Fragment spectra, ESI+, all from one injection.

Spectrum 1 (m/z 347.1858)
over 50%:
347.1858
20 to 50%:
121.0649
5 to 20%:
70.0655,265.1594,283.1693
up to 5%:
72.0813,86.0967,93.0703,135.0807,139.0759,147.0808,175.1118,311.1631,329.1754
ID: Mass differences fit CH2O2 + H2O to 283.1693. Low-mass fragments fit 139.0759 C8H11O2+, 135.0807 C9H11O+, 121.0649 C8H9O+, 93.0703 C7H9+, 86.0967 C5H12N+, 70.0655 C4H8N+. RT 3.3 min.

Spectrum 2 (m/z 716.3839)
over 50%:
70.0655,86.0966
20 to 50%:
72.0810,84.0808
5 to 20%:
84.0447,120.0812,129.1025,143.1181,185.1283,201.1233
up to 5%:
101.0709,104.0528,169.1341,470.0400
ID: C31H54N7O12+; most likely C31H53N7O12 as [M+H]+. No structure assigned. Class: Carboxylic acids and derivatives. This scan alone may not settle the call. Estimated probability 0.88. RT 3.3 min.
Annotated peaks: m/z 70.0655 C4H8N+ | m/z 72.0810 C4H10N+ | m/z 84.0447 C4H6NO+ | m/z 84.0808 C5H10N+ | m/z 86.0966 C5H12N+ | m/z 120.0812 C8H10N+ | m/z 129.1025 C6H13N2O+ | m/z 143.1181 C7H15N2O+ | m/z 169.1341 C9H17N2O+ | m/z 185.1283 C9H17N2O2+ | m/z 201.1233 C9H17N2O3+

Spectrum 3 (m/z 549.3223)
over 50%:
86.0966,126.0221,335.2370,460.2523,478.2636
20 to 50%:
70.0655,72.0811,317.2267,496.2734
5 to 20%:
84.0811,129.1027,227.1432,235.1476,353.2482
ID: Low-mass fragments fit 129.1027 C6H13N2O+, 86.0966 C5H12N+, 84.0811 C5H10N+, 72.0811 C4H10N+, 70.0655 C4H8N+. RT 3.3 min.
